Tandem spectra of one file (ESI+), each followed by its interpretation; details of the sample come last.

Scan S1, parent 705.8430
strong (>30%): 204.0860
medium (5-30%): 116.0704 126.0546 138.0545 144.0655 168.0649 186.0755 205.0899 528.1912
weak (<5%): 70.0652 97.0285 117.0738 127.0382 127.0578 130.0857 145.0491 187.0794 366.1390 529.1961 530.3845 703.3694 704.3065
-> Small ions: 144.0655 C6H10NO3+, 116.0704 C5H10NO2+. Formula: undetermined. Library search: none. Observed at 307 s.

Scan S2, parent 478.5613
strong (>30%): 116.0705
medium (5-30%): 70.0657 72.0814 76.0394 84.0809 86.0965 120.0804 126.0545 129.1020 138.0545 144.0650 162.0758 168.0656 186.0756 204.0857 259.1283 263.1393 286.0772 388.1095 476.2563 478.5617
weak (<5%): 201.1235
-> Small ions: 168.0656 C8H10NO3+, 144.0650 C6H10NO3+, 120.0804 C8H10N+, 116.0705 C5H10NO2+, 86.0965 C5H12N+, 84.0809 C5H10N+, 76.0394 C2H6NO2+, 72.0814 C4H10N+, 70.0657 C4H8N+. Formula: undetermined. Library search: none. Observed at 309 s.

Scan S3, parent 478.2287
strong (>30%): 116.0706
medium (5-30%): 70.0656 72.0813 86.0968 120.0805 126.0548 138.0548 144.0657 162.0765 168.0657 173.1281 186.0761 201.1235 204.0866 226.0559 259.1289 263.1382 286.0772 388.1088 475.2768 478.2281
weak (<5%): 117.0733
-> Small ions: 168.0657 C8H10NO3+, 144.0657 C6H10NO3+, 120.0805 C8H10N+, 116.0706 C5H10NO2+, 86.0968 C5H12N+, 72.0813 C4H10N+, 70.0656 C4H8N+. Formula: undetermined. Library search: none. Observed at 310 s.

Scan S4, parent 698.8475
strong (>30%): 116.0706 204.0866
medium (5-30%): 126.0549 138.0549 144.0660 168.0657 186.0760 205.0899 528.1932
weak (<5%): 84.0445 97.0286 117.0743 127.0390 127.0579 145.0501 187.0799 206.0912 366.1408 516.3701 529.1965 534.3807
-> Small ions: 168.0657 C8H10NO3+, 144.0660 C6H10NO3+, 116.0706 C5H10NO2+. Formula: undetermined. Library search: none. Observed at 313 s.

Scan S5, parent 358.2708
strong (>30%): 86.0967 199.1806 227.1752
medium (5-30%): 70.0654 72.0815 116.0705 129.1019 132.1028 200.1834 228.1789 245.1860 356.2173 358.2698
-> Ion C18H36N3O4+, likely [M+H]+ of C18H35N3O4; structure open. Observed at 319 s.
Peak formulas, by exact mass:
70.0654 C4H8N+
72.0815 C4H10N+
86.0967 C5H12N+
116.0705 C5H10NO2+
129.1019 C6H13N2O+
132.1028 C6H14NO2+
199.1806 C11H23N2O+
227.1752 C12H23N2O2+
245.1860 C12H25N2O3+
358.2698 precursor
Candidates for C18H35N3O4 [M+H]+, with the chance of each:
Leu-leu-leu, CC(C)CC(N)C(=O)NC(CC(C)C)C(=O)NC(CC(C)C)C(=O)O, p=0.15
Ile-Ile-Ile, CCC(C)C(N)C(=O)NC(C(=O)NC(C(=O)O)C(C)CC)C(C)CC, p=0.04
none of these, p=0.81

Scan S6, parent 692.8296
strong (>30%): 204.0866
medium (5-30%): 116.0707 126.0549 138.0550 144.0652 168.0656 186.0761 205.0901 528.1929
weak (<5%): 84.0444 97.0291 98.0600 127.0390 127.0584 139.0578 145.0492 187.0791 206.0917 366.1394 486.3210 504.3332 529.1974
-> Small ions: 144.0652 C6H10NO3+, 138.0550 C7H8NO2+, 116.0707 C5H10NO2+. Formula: undetermined. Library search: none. Observed at 319 s.

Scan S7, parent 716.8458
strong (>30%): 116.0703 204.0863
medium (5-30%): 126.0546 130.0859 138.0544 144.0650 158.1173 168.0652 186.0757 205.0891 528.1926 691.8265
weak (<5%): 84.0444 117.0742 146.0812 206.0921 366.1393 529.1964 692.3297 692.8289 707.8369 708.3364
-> Small ions: 144.0650 C6H10NO3+, 116.0703 C5H10NO2+. Formula: undetermined. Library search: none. Observed at 326 s.

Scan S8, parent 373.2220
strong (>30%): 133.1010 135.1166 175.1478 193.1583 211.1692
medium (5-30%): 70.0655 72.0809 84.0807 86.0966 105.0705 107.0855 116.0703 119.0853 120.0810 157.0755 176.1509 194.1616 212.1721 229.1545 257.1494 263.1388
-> Neutral losses: C6H10O5 to 211.1692, C6H12O6 to 193.1583. Small ions: 157.0755 C10H9N2+, 135.1166 C10H15+, 133.1010 C10H13+, 120.0810 C8H10N+, 119.0853 C9H11+, 116.0703 C5H10NO2+, 107.0855 C8H11+, 105.0705 C8H9+, 86.0966 C5H12N+, 84.0807 C5H10N+, 72.0809 C4H10N+, 70.0655 C4H8N+. Formula: undetermined. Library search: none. Observed at 327 s.

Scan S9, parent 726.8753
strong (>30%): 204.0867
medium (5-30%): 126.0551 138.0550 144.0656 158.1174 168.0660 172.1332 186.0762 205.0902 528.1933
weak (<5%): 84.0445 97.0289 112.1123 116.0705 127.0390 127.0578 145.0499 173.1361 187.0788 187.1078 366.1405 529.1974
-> Small ions: 168.0660 C8H10NO3+, 144.0656 C6H10NO3+, 138.0550 C7H8NO2+, 126.0551 C6H8NO2+. Formula: undetermined. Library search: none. Observed at 335 s.

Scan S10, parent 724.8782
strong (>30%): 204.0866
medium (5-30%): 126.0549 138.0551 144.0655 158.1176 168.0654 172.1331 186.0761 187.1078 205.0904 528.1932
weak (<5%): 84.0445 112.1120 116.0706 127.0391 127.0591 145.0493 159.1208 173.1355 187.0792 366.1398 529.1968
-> Small ions: 158.1176 C8H16NO2+, 144.0655 C6H10NO3+, 138.0551 C7H8NO2+. Formula: undetermined. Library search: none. Observed at 338 s.

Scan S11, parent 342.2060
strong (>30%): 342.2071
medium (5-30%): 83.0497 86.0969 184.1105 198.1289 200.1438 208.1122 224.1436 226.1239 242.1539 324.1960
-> Tentative composition C21H28NO3+. Observed at 344 s.
Peak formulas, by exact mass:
83.0497 C5H7O+
86.0969 C5H12N+
200.1438 C14H18N+
208.1122 C15H14N+
224.1436 C16H18N+
226.1239 C15H16NO+
242.1539 C16H20NO+
324.1960 C21H26NO2+ loss of H2O
342.2071 precursor

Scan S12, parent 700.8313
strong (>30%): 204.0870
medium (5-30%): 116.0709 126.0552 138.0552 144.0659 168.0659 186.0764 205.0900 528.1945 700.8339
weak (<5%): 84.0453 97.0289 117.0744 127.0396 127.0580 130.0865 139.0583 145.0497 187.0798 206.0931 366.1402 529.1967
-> Small ions: 168.0659 C8H10NO3+, 144.0659 C6H10NO3+, 138.0552 C7H8NO2+, 126.0552 C6H8NO2+, 116.0709 C5H10NO2+. Formula: undetermined. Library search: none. Observed at 345 s.

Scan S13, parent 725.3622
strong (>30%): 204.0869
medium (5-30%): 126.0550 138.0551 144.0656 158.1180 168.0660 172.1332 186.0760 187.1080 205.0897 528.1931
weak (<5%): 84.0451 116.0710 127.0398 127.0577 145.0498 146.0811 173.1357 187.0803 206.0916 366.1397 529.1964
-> Small ions: 168.0660 C8H10NO3+, 158.1180 C8H16NO2+, 144.0656 C6H10NO3+, 138.0551 C7H8NO2+, 126.0550 C6H8NO2+. Formula: undetermined. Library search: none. Observed at 345 s.

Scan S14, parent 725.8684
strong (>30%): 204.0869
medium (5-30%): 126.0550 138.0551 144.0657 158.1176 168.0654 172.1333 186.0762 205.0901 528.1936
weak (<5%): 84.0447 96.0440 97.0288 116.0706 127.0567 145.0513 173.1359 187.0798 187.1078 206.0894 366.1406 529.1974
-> Small ions: 144.0657 C6H10NO3+, 138.0551 C7H8NO2+, 126.0550 C6H8NO2+. Formula: undetermined. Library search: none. Observed at 348 s.

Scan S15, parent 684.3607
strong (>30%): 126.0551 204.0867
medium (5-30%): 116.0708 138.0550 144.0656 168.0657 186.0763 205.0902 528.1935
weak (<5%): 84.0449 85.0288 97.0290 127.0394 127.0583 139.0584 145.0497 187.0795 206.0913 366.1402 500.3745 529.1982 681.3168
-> Small ions: 168.0657 C8H10NO3+, 144.0656 C6H10NO3+, 126.0551 C6H8NO2+, 116.0708 C5H10NO2+. Formula: undetermined. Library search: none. Observed at 348 s.

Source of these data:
Organism or sample type: Melophlus (sponge)
Setting: Guam
Method: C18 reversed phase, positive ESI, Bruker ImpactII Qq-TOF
Extract: dichloromethane-methanol (1:1)
Material: frozen sponge tissue
Title: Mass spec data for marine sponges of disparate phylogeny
